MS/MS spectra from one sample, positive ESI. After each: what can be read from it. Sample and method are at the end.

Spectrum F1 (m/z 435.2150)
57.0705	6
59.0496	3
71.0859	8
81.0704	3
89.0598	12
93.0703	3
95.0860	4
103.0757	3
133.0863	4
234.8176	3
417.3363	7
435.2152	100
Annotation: Fragments with one fitting formula: 133.0863 C6H13O3+, 103.0757 C5H11O2+, 95.0860 C7H11+, 93.0703 C7H9+, 89.0598 C4H9O2+, 81.0704 C6H9+, 71.0859 C5H11+, 59.0496 C3H7O+. Often a marker: 133.0863 (polyethylene glycol unit), 89.0598 (polyethylene glycol unit); isomers are possible. RT 6.5 min.

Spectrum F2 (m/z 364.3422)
57.0705	18	C4H9+
71.0858	26	C5H11+
79.0763	3
83.0307	3
85.1016	16	C6H13+
89.0599	100
105.0701	3
107.0705	7	C4H11O3+
133.0861	24
151.0967	59	C6H15O4+
235.1309	4
347.3156	9	C20H43O4+ (NH3 lost)
351.1064	3
Annotation: [M+NH4]+ of C20H42O4; a weak lead is 2-[2-(2-tetradecoxyethoxy)ethoxy]ethanol, CCCCCCCCCCCCCCOCCOCCOCCO or something close to it. Class: Organooxygen compounds. Confidence 0.59. RT 6.5 min.
Chance of each structure for C20H42O4 [M+NH4]+: 2-[2-(2-tetradecoxyethoxy)ethoxy]ethanol, CCCCCCCCCCCCCCOCCOCCOCCO, p=0.59; none of these, p=0.41

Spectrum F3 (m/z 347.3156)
57.0704	26	C4H9+
69.0703	2
71.0859	26	C5H11+
83.0859	2
85.1014	19	C6H13+
89.0599	100
97.1013	3
107.0705	7	C4H11O3+
133.0860	17
151.0967	30	C6H15O4+
Annotation: [M+H]+ of C20H42O4; probably 2-[2-(2-tetradecoxyethoxy)ethoxy]ethanol, CCCCCCCCCCCCCCOCCOCCOCCO or a near isomer. Class: Organooxygen compounds. Confidence 0.71. RT 6.5 min.
Chance of each structure for C20H42O4 [M+H]+: 2-[2-(2-tetradecoxyethoxy)ethoxy]ethanol, CCCCCCCCCCCCCCOCCOCCOCCO, p=0.71; none of these, p=0.29

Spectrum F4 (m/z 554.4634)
57.0705	21	C4H9+
69.0703	4
71.0860	24	C5H11+
73.0652	7	C4H9O+
83.0858	4
85.1014	16	C6H13+
87.0441	3
89.0599	100
97.1012	6	C7H13+
99.1170	3
107.0705	4	C4H11O3+
111.1167	2
117.0913	3
133.0861	53
177.1123	15
299.2963	4
327.2017	8	C14H31O8+
537.4357	3
Annotation: [M+NH4]+ of C29H60O8; a weak lead is CCCCCCCCCCCCCCCOCCOCCOCCOCCOCCOCCOCCO or something close to it. Class: Organooxygen compounds. Confidence 0.65. RT 6.7 min.
Chance of each structure for C29H60O8 [M+NH4]+: CCCCCCCCCCCCCCCOCCOCCOCCOCCOCCOCCOCCO, p=0.65; none of these, p=0.35

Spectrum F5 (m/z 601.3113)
59.0497	16	C3H7O+
177.0289	15	C4H11NaO4P+
179.0680	51	C8H12NaO3+
213.0291	13	C7H11NaO4P+
215.0443	5	C7H13NaO4P+
231.0397	3
241.0244	4	C8H11NaO5P+
259.0345	55	C8H13NaO6P+
287.1012	5	C11H21NaO5P+
315.0970	87	C12H21NaO6P+
369.1079	4	C15H23NaO7P+
425.1707	3
443.1808	10	C19H33NaO8P+
471.1758	10	C20H33NaO9P+
499.2430	26	C23H41NaO8P+
527.2390	23	C24H41NaO9P+ (C4H10O lost)
545.2495	13	C24H43NaO10P+ (C4H8 lost)
601.3120	100	precursor
Annotation: Likely formula C28H51O10P ([M+Na]+, ion C28H51NaO10P+). Confidence 0.82. RT 6.5 min.

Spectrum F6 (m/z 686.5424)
57.0705	21	C4H9+
69.0703	3
71.0859	26	C5H11+
73.0652	9	C4H9O+
83.0858	5	C6H11+
85.1014	19	C6H13+
87.0443	8	C4H7O2+
89.0599	100	C4H9O2+
97.1014	6	C7H13+
99.1171	3
107.0704	3
111.1172	3
117.0911	7	C6H13O2+
131.0704	3
133.0861	50	C6H13O3+
177.1123	15	C8H17O4+
221.1389	2
299.2950	4
Annotation: [M+NH4]+ of C35H72O11; a weak lead is CCCCCCCCCCCCCCCOCCOCCOCCOCCOCCOCCOCCOCCOCCOCCO or something close to it. Class: Organooxygen compounds. Confidence 0.52. RT 6.6 min.
Chance of each structure for C35H72O11 [M+NH4]+: CCCCCCCCCCCCCCCOCCOCCOCCOCCOCCOCCOCCOCCOCCOCCO, p=0.40; none of these, p=0.60

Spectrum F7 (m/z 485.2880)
53.0316	5
60.0450	8
71.0860	5	C5H11+
72.8955	5
89.0598	17
133.0862	11
135.1171	7	C10H15+
138.0913	9
240.1533	6
425.2653	49	C25H38NaO4+ (C2H4O2 lost)
444.3164	7
485.2863	100	precursor
Annotation: Tentative composition C27H42NaO6+. A better scan would help confirm this. Confidence 0.87. RT 6.5 min.
Chance of each structure for C27H42O6 [M+Na]+: COC(=O)CCC(C)C1CCC2C3C(OC(C)=O)CC4CC(O)CCC4(C)C3CC(=O)C12C, p=0.40; none of these, p=0.60

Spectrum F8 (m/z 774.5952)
57.0705	28	C4H9+
59.0498	8	C3H7O+
71.0860	20	C5H11+
83.0857	7	C6H11+
85.1013	17	C6H13+
87.0444	7	C4H7O2+
89.0599	100	C4H9O2+
97.1012	10	C7H13+
111.1171	6	C8H15+
117.0909	8	C6H13O2+
133.0861	52	C6H13O3+
161.1183	5	C8H17O3+
177.1125	12	C8H17O4+
182.0715	6
578.9799	6
621.0673	5
688.7607	6
767.1777	6
Annotation: Likely formula C39H80O13 ([M+NH4]+, ion C39H84NO13+). Confidence 0.77. RT 6.6 min.
Chance of each structure for C39H80O13 [M+NH4]+: CCCCCCCCCCCCCCCOCCOCCOCCOCCOCCOCCOCCOCCOCCOCCOCCOCCO, p=0.08; CCCCCCCCCCCCCOCC(C)OCC(C)OCCOCCOCCOCCOCCOCCOCCOCCOCCOCCO (in silico), p=0.03; CCCCCCCCCCCCOCC(C)OCC(C)OCC(C)OCCOCCOCCOCCOCCOCCOCCOCCOCCO (in silico), p=0.03; none of these, p=0.86

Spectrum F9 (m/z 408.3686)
57.0704	29	C4H9+
59.0498	5	C3H7O+
71.0859	35	C5H11+
73.0651	3
83.0858	4
85.1014	22	C6H13+
89.0599	100
97.1014	4
100.0756	3
103.0756	5	C5H11O2+
107.0705	11	C4H11O3+
111.1171	3
133.0860	45
151.0963	4
177.1125	10
195.1228	42	C8H19O5+
209.1388	5	C9H21O5+
391.3427	23	C22H47O5+ (NH3 lost)
Annotation: [M+NH4]+ of C22H46O5; a weak lead is 2-[2-[2-(2-tetradecoxyethoxy)ethoxy]ethoxy]ethanol, CCCCCCCCCCCCCCOCCOCCOCCOCCO or something close to it. Class: Organooxygen compounds. Confidence 0.69. RT 6.5 min.
Chance of each structure for C22H46O5 [M+NH4]+: 2-[2-[2-(2-tetradecoxyethoxy)ethoxy]ethoxy]ethanol, CCCCCCCCCCCCCCOCCOCCOCCOCCO, p=0.69; none of these, p=0.31

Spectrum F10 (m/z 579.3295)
55.0184	5	C3H3O+
145.0050	7	C5H6O3P+
152.9948	18	C3H6O5P+
162.9791	18	C4H4O5P+
180.9898	95	C4H6O6P+
191.0104	6	C6H8O5P+
207.0056	5	C6H8O6P+
216.9898	10	C7H6O6P+
219.0056	16	C7H8O6P+
235.0004	53	C7H8O7P+
237.0524	15	C8H14O6P+
244.9848	21	C8H6O7P+
262.9954	100	C8H8O8P+
293.1151	7	C12H22O6P+
319.0580	21
375.1207	9
393.1307	6	C16H26O9P+
449.1938	9	C20H34O9P+
Annotation: Tentative composition C28H52O10P+. Confidence 0.67. RT 6.5 min.

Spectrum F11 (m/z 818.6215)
53.0209	5
57.0705	25	C4H9+
71.0859	25	C5H11+
73.0651	12	C4H9O+
85.1014	24	C6H13+
87.0443	17	C4H7O2+
89.0599	100	C4H9O2+
91.9055	8
117.0918	9	C6H13O2+
133.0859	53	C6H13O3+
177.1120	13	C8H17O4+
483.7867	7
539.0891	8
734.0857	8
753.0017	9
Annotation: [M+NH4]+ of C41H84O14; a weak lead is CCCCCCCCCCCCCCCOCCOCCOCCOCCOCCOCCOCCOCCOCCOCCOCCOCCOCCO or something close to it. Class: Organooxygen compounds. Confidence 0.51. RT 6.6 min.
Chance of each structure for C41H84O14 [M+NH4]+: CCCCCCCCCCCCCCCOCCOCCOCCOCCOCCOCCOCCOCCOCCOCCOCCOCCOCCO, p=0.51; none of these, p=0.49

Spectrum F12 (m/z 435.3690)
57.0704	28	C4H9+
69.0703	2
71.0859	31	C5H11+
73.0652	5	C4H9O+
83.0856	4
85.1014	19	C6H13+
87.0443	2
89.0599	100
97.1013	4
107.0704	4
133.0860	42
151.0967	3
177.1120	5
195.1232	2
239.1490	9	C10H23O6+
Annotation: [M+H]+ of C24H50O6; a weak lead is CCCCCCCCCCCCCCOCCOCCOCCOCCOCCO or something close to it. Class: Organooxygen compounds. Confidence 0.54. RT 6.4 min.
Chance of each structure for C24H50O6 [M+H]+: CCCCCCCCCCCCCCOCCOCCOCCOCCOCCO, p=0.54; none of these, p=0.46

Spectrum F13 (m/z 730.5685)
57.0704	22	C4H9+
71.0860	19	C5H11+
73.0652	9	C4H9O+
83.0859	6	C6H11+
85.1014	16	C6H13+
87.0443	7	C4H7O2+
89.0599	100	C4H9O2+
97.1014	6	C7H13+
99.0698	2
99.1170	3
107.0705	3
111.1168	3
117.0913	7	C6H13O2+
133.0862	41	C6H13O3+
141.1624	3
177.1130	15	C8H17O4+
627.0115	2
Annotation: [M+NH4]+ of C37H76O12; a weak lead is CCCCCCCCCCCCCCCOCCOCCOCCOCCOCCOCCOCCOCCOCCOCCOCCO or something close to it. Class: Organooxygen compounds. Confidence 0.53. RT 6.6 min.
Chance of each structure for C37H76O12 [M+NH4]+: CCCCCCCCCCCCCCCOCCOCCOCCOCCOCCOCCOCCOCCOCCOCCOCCO, p=0.53; none of these, p=0.47

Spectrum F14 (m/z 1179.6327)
59.0497	6	C3H7O+
177.0288	7	C4H11NaO4P+
179.0679	26	C8H12NaO3+
212.1021	2
213.0288	5	C7H11NaO4P+
241.0244	3
259.0342	34	C8H13NaO6P+
287.1030	3
315.0604	3
315.0970	54	C12H21NaO6P+
369.1073	3
443.1823	6
471.1749	6
499.2437	18
526.0031	2
527.2363	12
545.2501	7
601.3118	100
Annotation: Likely formula C28H51O10P ([2M+Na]+, ion C56H102NaO20P2+). This ion alone may not settle the call. Confidence 0.79. RT 6.5 min.

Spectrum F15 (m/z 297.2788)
57.0704	77	C4H9+
67.0546	41	C5H7+
69.0703	96	C5H9+
71.0860	51	C5H11+
81.0702	66	C6H9+
83.0858	90	C6H11+
93.0700	49	C7H9+
95.0856	91	C7H11+
97.1013	93	C7H13+
107.0858	49	C8H11+
109.1013	53	C8H13+
111.1170	42	C8H15+
121.1012	70	C9H13+
135.1169	71	C10H15+
149.1325	69	C11H17+
163.1483	42	C12H19+
247.2424	100	C18H31+ (CH6O2 lost)
265.2531	65	C18H33O+ (CH4O lost)
Annotation: A weak lead: FA 18:1 methyl ester, C19H36O2, [M+H]+. Confidence 0.64. RT 6.5 min.

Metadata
Species: Homo sapiens
MS platform: Q Exactive
Study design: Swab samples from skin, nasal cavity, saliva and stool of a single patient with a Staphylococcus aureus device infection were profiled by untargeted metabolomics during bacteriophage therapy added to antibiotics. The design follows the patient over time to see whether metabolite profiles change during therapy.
Run details: treatment: bacteriophage therapy with antibiotics; clinical group: Staphylococcus aureus device infection; material: skin swab; extract: ethanol-water (1:1); method: C18 reverse phase, positive ESI, Q Exactive; time: day 1
Project: Bacteriophage
Keywords: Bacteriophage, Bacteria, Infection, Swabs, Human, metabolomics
